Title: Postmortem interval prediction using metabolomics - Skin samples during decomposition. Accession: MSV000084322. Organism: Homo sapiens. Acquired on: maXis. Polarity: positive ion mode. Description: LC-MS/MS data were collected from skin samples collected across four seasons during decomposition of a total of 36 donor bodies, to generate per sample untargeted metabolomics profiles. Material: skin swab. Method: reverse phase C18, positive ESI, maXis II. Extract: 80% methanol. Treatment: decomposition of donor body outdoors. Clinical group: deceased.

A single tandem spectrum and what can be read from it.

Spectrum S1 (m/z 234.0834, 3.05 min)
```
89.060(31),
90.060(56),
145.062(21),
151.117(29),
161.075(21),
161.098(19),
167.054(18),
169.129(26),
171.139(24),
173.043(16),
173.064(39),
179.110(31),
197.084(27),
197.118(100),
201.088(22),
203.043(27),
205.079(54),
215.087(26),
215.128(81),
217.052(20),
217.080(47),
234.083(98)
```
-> Losses from the precursor: CH5N to 203.043. Low-mass fragments fit 89.060 C4H9O2+. Commonly read as 89.060 (polyethylene glycol unit), though other structures fit. Formula: undetermined. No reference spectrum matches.
